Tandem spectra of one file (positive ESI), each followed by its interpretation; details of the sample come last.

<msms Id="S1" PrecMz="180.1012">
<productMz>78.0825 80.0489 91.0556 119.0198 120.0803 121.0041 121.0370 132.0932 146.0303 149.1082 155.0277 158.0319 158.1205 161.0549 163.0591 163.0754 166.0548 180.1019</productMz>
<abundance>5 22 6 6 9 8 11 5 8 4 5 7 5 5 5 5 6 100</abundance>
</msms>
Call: Best ion formula, uncertain: C10H14NO2+. RT 2.0 min.

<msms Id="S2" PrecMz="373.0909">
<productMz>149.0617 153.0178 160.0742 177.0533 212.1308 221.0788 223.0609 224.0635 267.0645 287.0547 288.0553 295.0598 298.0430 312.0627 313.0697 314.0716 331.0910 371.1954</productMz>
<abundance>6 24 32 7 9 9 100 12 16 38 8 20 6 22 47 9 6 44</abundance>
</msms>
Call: Precursor loses C2H4O2 to 313.0697. RT 2.1 min.

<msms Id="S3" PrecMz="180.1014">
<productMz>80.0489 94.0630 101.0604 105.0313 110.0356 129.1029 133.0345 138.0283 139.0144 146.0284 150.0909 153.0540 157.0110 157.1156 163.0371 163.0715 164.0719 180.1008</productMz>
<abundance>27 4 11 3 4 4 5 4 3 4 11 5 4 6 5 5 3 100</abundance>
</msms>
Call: C10H14NO2+; most likely C10H13NO2 as [M+H]+. No structure assigned. RT 2.1 min.

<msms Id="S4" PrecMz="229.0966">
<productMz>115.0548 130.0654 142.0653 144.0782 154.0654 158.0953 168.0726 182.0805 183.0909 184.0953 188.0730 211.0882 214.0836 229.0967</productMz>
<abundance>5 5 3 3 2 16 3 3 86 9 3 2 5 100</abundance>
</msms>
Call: C13H13N2O2+; most likely C13H12N2O2 as [M+H]+. No structure assigned. A better scan would help confirm this. Confidence 0.72. RT 2.1 min.
Peaks: m/z 158.0953 C11H12N+ (loss of C2HNO2); m/z 183.0909 C12H11N2+ (loss of CH2O2); m/z 229.0967 C13H13N2O2+ precursor

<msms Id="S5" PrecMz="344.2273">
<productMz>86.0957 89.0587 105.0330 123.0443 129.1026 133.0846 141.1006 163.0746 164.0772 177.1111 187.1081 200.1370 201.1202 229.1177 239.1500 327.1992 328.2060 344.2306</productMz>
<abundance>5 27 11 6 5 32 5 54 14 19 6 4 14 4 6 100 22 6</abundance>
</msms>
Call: [M+NH4]+ of C14H30O8, probably heptaethylene glycol, OCCOCCOCCOCCOCCOCCOCCO. Class: Organooxygen compounds. Confidence 0.89. RT 2.1 min.
Peaks: m/z 89.0587 C4H9O2+ from *CCOCCO; m/z 105.0330 C7H5O+; m/z 123.0443 C7H7O2+; m/z 133.0846 C6H13O3+ from *CCOCCOCCO; m/z 163.0746 C10H11O2+ (loss of C4H23NO6); m/z 177.1111 C8H17O4+ from *CCOCCOCCOCCO; m/z 327.1992 C14H31O8+ (loss of NH3)
Chance of each structure for C14H30O8 [M+NH4]+: heptaethylene glycol, OCCOCCOCCOCCOCCOCCOCCO: 89%; not listed: 11%

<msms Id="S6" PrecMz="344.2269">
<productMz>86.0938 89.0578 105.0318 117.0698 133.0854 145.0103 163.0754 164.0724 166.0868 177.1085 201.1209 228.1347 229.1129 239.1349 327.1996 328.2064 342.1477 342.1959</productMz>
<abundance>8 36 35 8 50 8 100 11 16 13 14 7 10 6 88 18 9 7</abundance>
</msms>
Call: [M+NH4]+ of C14H30O8; best candidate, uncertain: heptaethylene glycol, OCCOCCOCCOCCOCCOCCOCCO. A better scan would help confirm this. Confidence 0.52. RT 2.1 min.
Peaks: m/z 117.0698 C9H9+; m/z 133.0854 C6H13O3+; m/z 163.0754 C10H11O2+ (loss of C4H23NO6); m/z 327.1996 C14H31O8+ (loss of NH3)
Chance of each structure for C14H30O8 [M+NH4]+: heptaethylene glycol, OCCOCCOCCOCCOCCOCCOCCO: 52%; not listed: 48%

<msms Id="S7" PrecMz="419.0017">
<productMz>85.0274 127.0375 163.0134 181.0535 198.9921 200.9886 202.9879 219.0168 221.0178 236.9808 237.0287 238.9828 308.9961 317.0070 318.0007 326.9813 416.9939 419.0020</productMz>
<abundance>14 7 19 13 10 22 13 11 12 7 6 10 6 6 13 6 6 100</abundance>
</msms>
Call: By mass alone: 85.0274 C4H5O2+. RT 2.1 min.

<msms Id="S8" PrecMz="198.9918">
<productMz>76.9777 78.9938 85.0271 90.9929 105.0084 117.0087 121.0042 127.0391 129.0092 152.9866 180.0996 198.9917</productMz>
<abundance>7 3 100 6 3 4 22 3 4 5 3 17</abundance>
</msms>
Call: Tentative formulas, best first: C5H3N4O3S+ (score 0.12, explains 35%). RT 2.1 min.

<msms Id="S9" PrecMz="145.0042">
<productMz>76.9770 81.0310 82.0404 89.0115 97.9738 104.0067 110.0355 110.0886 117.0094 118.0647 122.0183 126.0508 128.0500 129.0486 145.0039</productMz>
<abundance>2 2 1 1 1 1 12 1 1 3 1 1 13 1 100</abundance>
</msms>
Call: Precursor loses CO to 117.0094. RT 2.1 min.

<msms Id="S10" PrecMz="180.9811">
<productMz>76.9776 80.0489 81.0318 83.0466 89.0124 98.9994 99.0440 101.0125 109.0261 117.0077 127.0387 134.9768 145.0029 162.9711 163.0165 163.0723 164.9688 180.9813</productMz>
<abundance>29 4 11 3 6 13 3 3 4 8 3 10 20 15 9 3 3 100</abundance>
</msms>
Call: Precursor loses H2O to 162.9711, HCl to 145.0029. RT 2.2 min.

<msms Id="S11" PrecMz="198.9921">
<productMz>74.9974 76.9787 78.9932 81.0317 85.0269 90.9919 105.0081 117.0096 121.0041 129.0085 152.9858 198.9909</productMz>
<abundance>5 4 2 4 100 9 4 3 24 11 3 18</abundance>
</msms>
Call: Tentative formulas, best first: C5H3N4O3S+ (score 0.14, explains 40%). RT 2.2 min.

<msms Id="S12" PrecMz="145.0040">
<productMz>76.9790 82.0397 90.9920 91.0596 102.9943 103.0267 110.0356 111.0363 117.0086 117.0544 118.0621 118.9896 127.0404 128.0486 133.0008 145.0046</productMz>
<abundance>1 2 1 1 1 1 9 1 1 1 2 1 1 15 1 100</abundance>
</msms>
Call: By mass alone: 82.0397 C3H4N3+. RT 2.2 min.

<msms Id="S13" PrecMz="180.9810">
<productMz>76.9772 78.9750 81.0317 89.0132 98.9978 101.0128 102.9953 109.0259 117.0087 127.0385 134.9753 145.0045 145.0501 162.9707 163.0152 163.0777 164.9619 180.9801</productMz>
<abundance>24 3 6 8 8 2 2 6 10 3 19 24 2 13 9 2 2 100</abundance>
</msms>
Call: Precursor loses H2O to 162.9707, HCl to 145.0045, CH2O2 to 134.9753. RT 2.2 min.

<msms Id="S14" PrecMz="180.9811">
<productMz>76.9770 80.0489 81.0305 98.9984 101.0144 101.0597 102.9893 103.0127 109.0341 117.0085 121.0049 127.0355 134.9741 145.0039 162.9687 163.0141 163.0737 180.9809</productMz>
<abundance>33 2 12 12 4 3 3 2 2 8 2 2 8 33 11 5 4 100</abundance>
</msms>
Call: Precursor loses H2O to 162.9687, HCl to 145.0039, CH2O2 to 134.9741, HPO3 to 101.0144. RT 2.2 min.

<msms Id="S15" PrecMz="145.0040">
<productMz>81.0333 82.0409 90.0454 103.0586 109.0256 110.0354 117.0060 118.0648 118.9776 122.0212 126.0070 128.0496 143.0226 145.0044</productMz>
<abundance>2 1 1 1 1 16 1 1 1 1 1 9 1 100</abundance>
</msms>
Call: By mass alone: 81.0333 C5H5O+. RT 2.2 min.

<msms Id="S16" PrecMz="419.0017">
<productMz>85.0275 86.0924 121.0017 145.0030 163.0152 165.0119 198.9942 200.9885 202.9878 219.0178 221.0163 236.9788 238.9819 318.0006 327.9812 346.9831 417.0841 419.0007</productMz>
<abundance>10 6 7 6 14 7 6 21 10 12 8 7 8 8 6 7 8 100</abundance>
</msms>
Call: Best ion formula, uncertain: C12H19Cl3NaO8+. A better scan would help confirm this. RT 2.2 min.

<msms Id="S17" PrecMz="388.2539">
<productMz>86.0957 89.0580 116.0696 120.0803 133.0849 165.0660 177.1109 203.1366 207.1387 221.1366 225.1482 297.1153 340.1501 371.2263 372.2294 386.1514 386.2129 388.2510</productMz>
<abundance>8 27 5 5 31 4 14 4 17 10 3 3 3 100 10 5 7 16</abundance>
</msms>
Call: [M+NH4]+ of C16H34O9, probably Octaethylene glycol, OCCOCCOCCOCCOCCOCCOCCOCCO. A better scan would help confirm this. Confidence 0.78. RT 2.2 min.
Peaks: m/z 133.0849 C6H13O3+ from *CCOCCOCCO; m/z 177.1109 C8H17O4+ from *CCOCCOCCOCCO; m/z 371.2263 C16H35O9+ (loss of NH3); m/z 388.2510 C16H38NO9+ precursor
Chance of each structure for C16H34O9 [M+NH4]+: Octaethylene glycol, OCCOCCOCCOCCOCCOCCOCCOCCO: 78%; not listed: 22%

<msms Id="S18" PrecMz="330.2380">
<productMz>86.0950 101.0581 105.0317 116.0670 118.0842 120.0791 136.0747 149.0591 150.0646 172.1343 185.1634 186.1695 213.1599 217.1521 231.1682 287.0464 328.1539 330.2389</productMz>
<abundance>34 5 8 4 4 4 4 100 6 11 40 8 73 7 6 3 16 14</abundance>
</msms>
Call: C16H32N3O4+; most likely C16H31N3O4 as [M+H]+. No structure assigned. A better scan would help confirm this. Confidence 0.93. RT 2.2 min.
Peaks: m/z 86.0950 C5H12N+; m/z 136.0747 C8H10NO+ (loss of C8H22N2O3); m/z 149.0591 C9H9O2+ (loss of C7H23N3O2); m/z 185.1634 C10H21N2O+ (loss of C6H11NO3); m/z 231.1682 C11H23N2O3+ (loss of C5H9NO); m/z 330.2389 C16H32N3O4+ precursor
Chance of each structure for C16H31N3O4 [M+H]+: Val-Val-Ile, CCC(C)C(NC(=O)C(NC(=O)C(N)C(C)C)C(C)C)C(=O)O: 6%; Val-Val-Leu, CC(C)CC(NC(=O)C(NC(=O)C(N)C(C)C)C(C)C)C(=O)O: 5%; not listed: 89%

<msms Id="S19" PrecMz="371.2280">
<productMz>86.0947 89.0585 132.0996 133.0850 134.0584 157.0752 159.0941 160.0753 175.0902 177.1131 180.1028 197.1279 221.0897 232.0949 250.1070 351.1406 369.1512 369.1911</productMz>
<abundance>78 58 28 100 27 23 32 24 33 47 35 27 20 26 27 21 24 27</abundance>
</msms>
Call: By mass alone: 157.0752 C10H9N2+, 133.0850 C6H13O3+. RT 2.2 min.

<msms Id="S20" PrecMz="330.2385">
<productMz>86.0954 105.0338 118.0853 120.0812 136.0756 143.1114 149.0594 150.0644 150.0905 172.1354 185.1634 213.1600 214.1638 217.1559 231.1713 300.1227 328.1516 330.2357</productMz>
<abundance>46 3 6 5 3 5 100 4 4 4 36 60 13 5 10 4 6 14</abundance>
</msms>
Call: [M+H]+ of C16H31N3O4; a weak lead is Ile-Val-Val, CCC(C)C(N)C(=O)NC(C(=O)NC(C(=O)O)C(C)C)C(C)C or something close to it. Class: Polypeptides. Confidence 0.50. RT 2.2 min.
Peaks: m/z 86.0954 C5H12N+; m/z 118.0853 C5H12NO2+; m/z 149.0594 C9H9O2+ (loss of C7H23N3O2); m/z 150.0905 C9H12NO+ (loss of C7H20N2O3); m/z 185.1634 C10H21N2O+ (loss of C6H11NO3); m/z 330.2357 C16H32N3O4+ precursor
Chance of each structure for C16H31N3O4 [M+H]+: Ile-Val-Val, CCC(C)C(N)C(=O)NC(C(=O)NC(C(=O)O)C(C)C)C(C)C: 23%; Leu-Val-Val, CC(C)CC(N)C(=O)NC(C(=O)NC(C(=O)O)C(C)C)C(C)C: 12%; not listed: 65%

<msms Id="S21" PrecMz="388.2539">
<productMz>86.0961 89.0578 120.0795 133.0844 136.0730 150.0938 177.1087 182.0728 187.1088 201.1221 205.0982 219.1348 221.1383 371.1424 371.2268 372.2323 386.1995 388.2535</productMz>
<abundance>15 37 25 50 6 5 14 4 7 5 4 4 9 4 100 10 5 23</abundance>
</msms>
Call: Best ion formula, uncertain: C16H38NO9+. A better scan would help confirm this. Confidence 0.73. RT 2.3 min.
Peaks: m/z 133.0844 C6H13O3+; m/z 371.2268 C16H35O9+ (loss of NH3); m/z 388.2535 C16H38NO9+ precursor

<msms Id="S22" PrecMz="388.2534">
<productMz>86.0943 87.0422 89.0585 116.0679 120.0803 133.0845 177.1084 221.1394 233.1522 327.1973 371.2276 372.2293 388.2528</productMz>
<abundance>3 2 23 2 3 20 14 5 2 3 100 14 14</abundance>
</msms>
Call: Best ion formula, uncertain: C16H38NO9+. A better scan would help confirm this. RT 2.3 min.

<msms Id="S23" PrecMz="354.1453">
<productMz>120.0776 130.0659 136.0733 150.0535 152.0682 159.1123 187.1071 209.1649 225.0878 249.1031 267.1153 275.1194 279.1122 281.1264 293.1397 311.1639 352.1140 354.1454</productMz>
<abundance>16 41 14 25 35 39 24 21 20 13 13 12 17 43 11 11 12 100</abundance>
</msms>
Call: Precursor loses C2H5NO2 to 279.1122. By mass alone: 159.1123 C7H15N2O2+. RT 2.3 min.

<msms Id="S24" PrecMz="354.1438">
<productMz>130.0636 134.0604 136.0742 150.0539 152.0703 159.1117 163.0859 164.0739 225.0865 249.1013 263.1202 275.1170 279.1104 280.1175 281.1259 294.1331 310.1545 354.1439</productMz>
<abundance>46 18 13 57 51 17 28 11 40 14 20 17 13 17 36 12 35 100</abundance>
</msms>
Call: C19H20N3O4+; most likely C19H19N3O4 as [M+H]+. No structure assigned. Confidence 0.83. RT 2.3 min.
Peaks: m/z 130.0636 C9H8N+; m/z 136.0742 C8H10NO+; m/z 150.0539 C8H8NO2+; m/z 152.0703 C8H10NO2+; m/z 163.0859 C9H11N2O+ (loss of C10H9NO3); m/z 225.0865 C10H13N2O4+ (loss of C9H7N); m/z 249.1013 C16H13N2O+ (loss of C3H7NO3); m/z 275.1170 C18H15N2O+ (loss of CH5NO3); m/z 279.1104 C17H15N2O2+ (loss of C2H5NO2); m/z 281.1259 C17H17N2O2+ (loss of C2H3NO2); m/z 310.1545 C18H20N3O2+ (loss of CO2); m/z 354.1439 C19H20N3O4+ precursor
Chance of each structure for C19H19N3O4 [M+H]+: Cc1ncc(CO)c(C2NC(C(=O)O)Cc3c2[nH]c2ccccc32)c1O: 46%; Cc1ncc(CO)c(C=NC(Cc2c[nH]c3ccccc23)C(=O)O)c1O: 9%; O=C(O)C1=CC(=CC=NC(Cc2c[nH]c3ccccc23)C(=O)O)CCN1: 3%; not listed: 42%

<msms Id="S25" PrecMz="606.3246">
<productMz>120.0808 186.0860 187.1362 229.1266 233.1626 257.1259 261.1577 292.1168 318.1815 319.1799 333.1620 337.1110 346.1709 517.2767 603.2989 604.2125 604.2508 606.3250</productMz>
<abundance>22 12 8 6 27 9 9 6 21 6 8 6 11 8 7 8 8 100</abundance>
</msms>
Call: Best ion formula, uncertain: C28H44N7O8+. Confidence 0.55. RT 2.3 min.
Peaks: m/z 120.0808 C8H10N+; m/z 186.0860 C7H12N3O3+; m/z 229.1266 C7H15N7O2+•; m/z 257.1259 C13H15N5O+•; m/z 261.1577 C15H21N2O2+; m/z 319.1799 C21H23N2O+; m/z 337.1110 C12H15N7O5+•; m/z 346.1709 C13H24N5O6+; m/z 606.3250 C28H44N7O8+ precursor

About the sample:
Source: Homo sapiens
MS platform: maXis
Material: feces
Dataset: Danone fermentation study
